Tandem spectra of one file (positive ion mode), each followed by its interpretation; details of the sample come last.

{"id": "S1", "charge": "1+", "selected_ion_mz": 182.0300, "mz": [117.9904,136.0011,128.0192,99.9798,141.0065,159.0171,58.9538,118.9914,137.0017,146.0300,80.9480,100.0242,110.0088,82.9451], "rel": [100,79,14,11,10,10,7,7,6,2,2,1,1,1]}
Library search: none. Candidate ion formulas, none certain: C5H12NO2S2+ (score 0.22, explains 44%). Elutes at 0.3 min.

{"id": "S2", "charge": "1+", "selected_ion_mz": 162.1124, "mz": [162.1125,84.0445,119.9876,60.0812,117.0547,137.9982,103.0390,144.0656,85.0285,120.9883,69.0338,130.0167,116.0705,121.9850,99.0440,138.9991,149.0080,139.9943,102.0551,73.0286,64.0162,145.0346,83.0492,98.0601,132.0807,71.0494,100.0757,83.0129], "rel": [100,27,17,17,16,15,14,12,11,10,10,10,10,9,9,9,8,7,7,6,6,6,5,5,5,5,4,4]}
Best ion formula, uncertain: C7H16NO3+. Elutes at 0.3 min.
Peak formulas, by exact mass: 60.0812: C3H10N+ loss of C4H6O3 | 69.0338: C4H5O+ loss of C3H11NO2 | 71.0494: C4H7O+ loss of C3H9NO2 | 73.0286: C3H5O2+ loss of C4H11NO | 83.0129: C4H3O2+ loss of C3H13NO | 83.0492: C5H7O+ loss of C2H9NO2 | 84.0445: C4H6NO+ loss of C3H10O2 | 85.0285: C4H5O2+ loss of C3H11NO | 98.0601: C5H8NO+ loss of C2H8O2 | 99.0440: C5H7O2+ loss of C2H9NO | 100.0757: C5H10NO+ loss of C2H6O2 | 102.0551: C4H8NO2+ loss of C3H8O | 103.0390: C4H7O3+ loss of C3H9N | 116.0705: C5H10NO2+ loss of C2H6O | 117.0547: C5H9O3+ loss of C2H7N | 162.1125: C7H16NO3+ (precursor)

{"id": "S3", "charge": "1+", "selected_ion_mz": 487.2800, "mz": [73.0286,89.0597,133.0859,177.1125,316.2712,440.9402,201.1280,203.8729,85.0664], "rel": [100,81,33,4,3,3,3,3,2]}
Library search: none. Candidate ion formulas, none certain: C25H44O7P+ (score 0.11, explains 81%). By mass alone: 89.0597 C4H9O2+, 73.0286 C3H5O2+. Commonly read as 89.0597 (polyethylene glycol unit), though other structures fit. Elutes at 0.2 min.

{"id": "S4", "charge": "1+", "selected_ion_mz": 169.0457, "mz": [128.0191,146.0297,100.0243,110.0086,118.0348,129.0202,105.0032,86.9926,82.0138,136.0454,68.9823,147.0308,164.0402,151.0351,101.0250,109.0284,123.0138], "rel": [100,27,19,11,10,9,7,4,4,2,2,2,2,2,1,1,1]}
Probably not a sample metabolite as such: magnesium adduct ion, MgC5H9N2O3+. Elutes at 0.2 min.

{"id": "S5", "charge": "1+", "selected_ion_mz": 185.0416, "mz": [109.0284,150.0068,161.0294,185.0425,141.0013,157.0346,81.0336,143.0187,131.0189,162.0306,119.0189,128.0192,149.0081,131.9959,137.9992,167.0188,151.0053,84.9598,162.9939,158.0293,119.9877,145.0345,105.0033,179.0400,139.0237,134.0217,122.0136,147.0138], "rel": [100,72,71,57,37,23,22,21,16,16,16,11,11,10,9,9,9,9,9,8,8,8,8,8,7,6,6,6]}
Best ion formula, uncertain: C6H10NaO5+. This scan alone may not settle the call. Elutes at 0.2 min.

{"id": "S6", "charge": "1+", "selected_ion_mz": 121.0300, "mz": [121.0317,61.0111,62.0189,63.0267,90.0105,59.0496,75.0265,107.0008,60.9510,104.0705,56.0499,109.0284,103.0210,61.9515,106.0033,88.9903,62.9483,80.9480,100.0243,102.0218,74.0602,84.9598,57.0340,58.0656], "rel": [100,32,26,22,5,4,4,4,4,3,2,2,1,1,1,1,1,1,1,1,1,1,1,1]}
Likely formula C4H8O2S ([M+H]+, ion C4H9O2S+). Elutes at 0.3 min.
Peak formulas, by exact mass: 59.0496: C3H7O+ loss of CH2OS | 61.0111: C2H5S+ loss of C2H4O2 | 63.0267: C2H7S+ loss of C2H2O2 | 75.0265: C3H7S+ loss of CH2O2 | 103.0210: C4H7OS+ loss of H2O | 121.0317: C4H9O2S+ (precursor)

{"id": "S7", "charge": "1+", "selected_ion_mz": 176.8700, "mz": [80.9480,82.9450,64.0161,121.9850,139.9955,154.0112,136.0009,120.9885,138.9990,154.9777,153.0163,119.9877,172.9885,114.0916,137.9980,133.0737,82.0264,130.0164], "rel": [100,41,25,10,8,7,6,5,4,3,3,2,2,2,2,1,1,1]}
Likely inorganic or metal-containing ion. This scan alone may not settle the call. Elutes at 0.3 min.

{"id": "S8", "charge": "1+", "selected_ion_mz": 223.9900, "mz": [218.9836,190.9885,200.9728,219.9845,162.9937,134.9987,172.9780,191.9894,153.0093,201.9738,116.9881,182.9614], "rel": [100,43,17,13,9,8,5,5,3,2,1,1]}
Likely metal adduct ion. Elutes at 0.2 min.

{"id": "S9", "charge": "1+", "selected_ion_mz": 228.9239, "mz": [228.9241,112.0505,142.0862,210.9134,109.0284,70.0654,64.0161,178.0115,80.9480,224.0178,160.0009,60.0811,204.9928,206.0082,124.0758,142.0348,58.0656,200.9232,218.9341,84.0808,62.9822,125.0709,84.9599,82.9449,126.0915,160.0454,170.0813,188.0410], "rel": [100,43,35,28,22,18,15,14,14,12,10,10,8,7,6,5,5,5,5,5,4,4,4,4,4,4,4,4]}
Likely inorganic or metal-containing ion. This scan alone may not settle the call. Elutes at 0.3 min.

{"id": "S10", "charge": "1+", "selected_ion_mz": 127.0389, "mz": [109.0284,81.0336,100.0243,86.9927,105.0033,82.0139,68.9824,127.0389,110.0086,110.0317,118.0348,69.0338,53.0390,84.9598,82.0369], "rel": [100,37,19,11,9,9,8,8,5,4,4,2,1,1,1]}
Ion formula C6H7O3+; adduct and structure open. This scan alone may not settle the call. Elutes at 0.2 min.
Peak formulas, by exact mass: 81.0336: C5H5O+ loss of CH2O2 | 109.0284: C6H5O2+ loss of H2O | 127.0389: C6H7O3+ (precursor)

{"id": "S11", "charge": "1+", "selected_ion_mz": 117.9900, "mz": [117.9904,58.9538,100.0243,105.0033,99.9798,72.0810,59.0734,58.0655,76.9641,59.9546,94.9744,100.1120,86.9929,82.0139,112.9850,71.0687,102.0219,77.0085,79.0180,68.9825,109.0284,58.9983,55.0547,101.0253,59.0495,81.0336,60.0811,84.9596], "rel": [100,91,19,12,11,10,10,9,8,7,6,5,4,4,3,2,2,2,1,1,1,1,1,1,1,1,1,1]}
Probably not a sample metabolite as such: magnesium adduct ion, MgC2H5NOCl+. Elutes at 0.3 min.

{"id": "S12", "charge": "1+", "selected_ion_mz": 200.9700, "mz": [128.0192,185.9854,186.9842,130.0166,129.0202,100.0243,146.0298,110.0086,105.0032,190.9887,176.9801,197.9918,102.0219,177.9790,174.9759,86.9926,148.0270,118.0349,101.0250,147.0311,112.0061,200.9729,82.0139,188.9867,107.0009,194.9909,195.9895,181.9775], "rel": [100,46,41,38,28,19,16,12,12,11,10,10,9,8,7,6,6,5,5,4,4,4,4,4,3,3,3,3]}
Likely inorganic or metal-containing ion. This scan alone may not settle the call. Elutes at 0.2 min.

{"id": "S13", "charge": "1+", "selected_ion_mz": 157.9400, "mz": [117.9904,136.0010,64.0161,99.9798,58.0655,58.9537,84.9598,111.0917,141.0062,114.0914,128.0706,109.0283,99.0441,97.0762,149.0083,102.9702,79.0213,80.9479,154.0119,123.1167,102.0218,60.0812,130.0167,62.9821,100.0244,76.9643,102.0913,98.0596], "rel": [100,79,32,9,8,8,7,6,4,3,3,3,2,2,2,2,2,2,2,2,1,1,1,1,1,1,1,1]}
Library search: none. No formula scored well. Elutes at 0.3 min.

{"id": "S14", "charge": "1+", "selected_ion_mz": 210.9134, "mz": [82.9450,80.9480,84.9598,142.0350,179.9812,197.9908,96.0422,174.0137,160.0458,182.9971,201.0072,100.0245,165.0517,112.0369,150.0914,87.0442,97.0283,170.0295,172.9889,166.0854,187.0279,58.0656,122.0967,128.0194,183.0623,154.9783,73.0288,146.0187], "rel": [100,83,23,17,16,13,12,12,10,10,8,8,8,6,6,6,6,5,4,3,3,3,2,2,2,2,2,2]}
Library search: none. No formula scored well. Elutes at 0.4 min.

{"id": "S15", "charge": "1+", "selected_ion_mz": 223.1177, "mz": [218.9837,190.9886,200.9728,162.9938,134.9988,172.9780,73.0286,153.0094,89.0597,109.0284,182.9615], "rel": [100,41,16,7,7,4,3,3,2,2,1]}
Ion formula C9H19O6+; adduct and structure open. This scan alone may not settle the call. Much of the strong signal is not assigned to this ion. Elutes at 0.2 min.

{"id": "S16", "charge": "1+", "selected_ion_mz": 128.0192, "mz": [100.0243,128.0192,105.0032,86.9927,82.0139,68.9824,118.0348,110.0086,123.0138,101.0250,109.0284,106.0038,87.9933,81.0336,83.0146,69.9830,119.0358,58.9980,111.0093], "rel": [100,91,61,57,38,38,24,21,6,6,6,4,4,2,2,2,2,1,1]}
Probably not a sample metabolite as such: magnesium adduct ion, MgC3H6NO3+. Elutes at 0.2 min.

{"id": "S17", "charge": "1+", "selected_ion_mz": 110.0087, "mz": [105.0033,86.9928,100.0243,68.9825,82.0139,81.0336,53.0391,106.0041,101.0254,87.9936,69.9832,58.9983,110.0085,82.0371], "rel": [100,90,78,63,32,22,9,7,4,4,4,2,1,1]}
Probably not a sample metabolite as such: magnesium adduct ion, MgC3H4NO2+. Elutes at 0.2 min.

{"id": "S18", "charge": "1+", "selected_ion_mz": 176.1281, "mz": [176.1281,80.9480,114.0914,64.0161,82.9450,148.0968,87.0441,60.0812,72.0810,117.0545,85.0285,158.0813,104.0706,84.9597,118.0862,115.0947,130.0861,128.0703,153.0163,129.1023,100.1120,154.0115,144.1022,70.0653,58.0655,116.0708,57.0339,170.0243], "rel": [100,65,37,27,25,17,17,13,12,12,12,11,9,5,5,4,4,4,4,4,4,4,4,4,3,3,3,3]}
Ion formula C8H18NO3+; adduct and structure open. Elutes at 0.4 min.
Peak formulas, by exact mass: 57.0339: C3H5O+ loss of C5H13NO2 | 58.0655: C3H8N+ loss of C5H10O3 | 60.0812: C3H10N+ loss of C5H8O3 | 70.0653: C4H8N+ loss of C4H10O3 | 72.0810: C4H10N+ loss of C4H8O3 | 85.0285: C4H5O2+ loss of C4H13NO | 87.0441: C4H7O2+ loss of C4H11NO | 100.1120: C6H14N+ loss of C2H4O3 | 104.0706: C4H10NO2+ loss of C4H8O | 114.0914: C6H12NO+ loss of C2H6O2 | 116.0708: C5H10NO2+ loss of C3H8O | 117.0545: C5H9O3+ loss of C3H9N | 118.0862: C5H12NO2+ loss of C3H6O | 128.0703: C6H10NO2+ loss of C2H8O | 130.0861: C6H12NO2+ loss of C2H6O | 144.1022: C7H14NO2+ loss of CH4O | 148.0968: C6H14NO3+ loss of C2H4 | 176.1281: C8H18NO3+ (precursor)

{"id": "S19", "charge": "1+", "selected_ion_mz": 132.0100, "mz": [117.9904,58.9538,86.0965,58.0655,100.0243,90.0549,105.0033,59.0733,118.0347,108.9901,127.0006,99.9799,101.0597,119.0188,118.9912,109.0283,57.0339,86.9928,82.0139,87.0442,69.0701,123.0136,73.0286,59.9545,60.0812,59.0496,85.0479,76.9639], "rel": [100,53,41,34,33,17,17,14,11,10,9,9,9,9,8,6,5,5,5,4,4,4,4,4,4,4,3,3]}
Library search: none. No formula scored well. By mass alone: 57.0339 C3H5O+. Elutes at 0.3 min.

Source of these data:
Source given for the study: environmental samples
MS platform: Q Exactive
Preparation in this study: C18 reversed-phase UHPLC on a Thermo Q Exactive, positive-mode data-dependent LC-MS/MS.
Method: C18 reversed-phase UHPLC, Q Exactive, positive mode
Project: EMP 500 Metabolomics
Keywords: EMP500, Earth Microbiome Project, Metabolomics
